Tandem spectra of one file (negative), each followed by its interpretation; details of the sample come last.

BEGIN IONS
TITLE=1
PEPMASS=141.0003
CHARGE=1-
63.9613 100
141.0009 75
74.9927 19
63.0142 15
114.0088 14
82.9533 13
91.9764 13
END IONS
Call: Reads as inorganic or metal-containing ion. A better scan would help confirm this. Confidence 0.78. Retention time: 5 s. Collision energy 35.

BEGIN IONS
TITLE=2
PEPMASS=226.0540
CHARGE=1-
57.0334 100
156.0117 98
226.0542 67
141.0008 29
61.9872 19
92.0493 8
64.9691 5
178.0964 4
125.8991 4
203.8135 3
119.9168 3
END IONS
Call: Tentative composition C10H12NO3S-. This spectrum alone may not be enough to confirm it. Retention time: 5 s. Collision energy 35.

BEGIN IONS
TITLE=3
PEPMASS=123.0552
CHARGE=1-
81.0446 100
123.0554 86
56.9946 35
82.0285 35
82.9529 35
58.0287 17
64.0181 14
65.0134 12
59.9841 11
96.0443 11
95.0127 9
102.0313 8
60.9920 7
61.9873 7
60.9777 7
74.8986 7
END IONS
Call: Losses from the precursor: C2H2O to 81.0446. No formula scored well. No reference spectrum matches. The spectrum may be mixed. Retention time: 6 s. Collision energy 35.

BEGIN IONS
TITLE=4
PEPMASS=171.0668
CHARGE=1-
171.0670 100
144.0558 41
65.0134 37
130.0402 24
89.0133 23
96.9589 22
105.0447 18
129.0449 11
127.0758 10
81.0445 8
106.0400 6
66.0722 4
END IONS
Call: Losses from the precursor: HCN to 144.0558. Tentative composition C9H7N4-. This spectrum alone may not be enough to confirm it. Retention time: 7 s. Collision energy 35.

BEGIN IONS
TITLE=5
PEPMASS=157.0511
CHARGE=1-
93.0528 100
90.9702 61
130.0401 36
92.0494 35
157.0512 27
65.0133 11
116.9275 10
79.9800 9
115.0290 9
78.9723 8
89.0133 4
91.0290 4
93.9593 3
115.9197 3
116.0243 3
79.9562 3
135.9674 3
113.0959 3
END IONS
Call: Losses from the precursor: HCN to 130.0401. Tentative composition C8H5N4-. Another ion of the same compound would help confirm this. The spectrum may be mixed. Retention time: 7 s. Collision energy 35.

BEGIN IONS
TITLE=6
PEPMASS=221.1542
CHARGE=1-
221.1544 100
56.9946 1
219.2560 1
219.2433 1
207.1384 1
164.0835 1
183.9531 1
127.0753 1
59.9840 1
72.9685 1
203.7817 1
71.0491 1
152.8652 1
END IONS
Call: Tentative composition C14H21O2-. A better scan would help confirm this. Retention time: 8 s. Collision energy 35.

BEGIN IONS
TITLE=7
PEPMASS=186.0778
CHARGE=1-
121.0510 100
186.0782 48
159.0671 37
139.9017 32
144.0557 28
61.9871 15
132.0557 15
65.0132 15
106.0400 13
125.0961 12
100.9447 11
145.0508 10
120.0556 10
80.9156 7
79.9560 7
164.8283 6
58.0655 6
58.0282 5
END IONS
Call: Losses from the precursor: HCN to 159.0671. Tentative composition C9H8N5-. A better scan would help confirm this. Retention time: 8 s. Collision energy 35.

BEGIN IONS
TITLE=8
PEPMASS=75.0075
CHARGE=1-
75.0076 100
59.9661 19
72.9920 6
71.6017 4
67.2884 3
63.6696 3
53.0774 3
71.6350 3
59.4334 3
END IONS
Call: Reads as inorganic or metal-containing ion. A better scan would help confirm this. Confidence 0.78. Retention time: 8 s. Collision energy 35.

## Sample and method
Acquired on: Q Exactive
Method: HILIC negative mode DDA
Material: marine particulate matter on filter
Latitude and longitude as deposited: 48.15 N, 123.01 W
Setting: Puget Sound seawater, 8 m depth, summer
Treatment: 13C7,15N-labelled homarine
Time: 24 hours
Dose: 90 nM
Study: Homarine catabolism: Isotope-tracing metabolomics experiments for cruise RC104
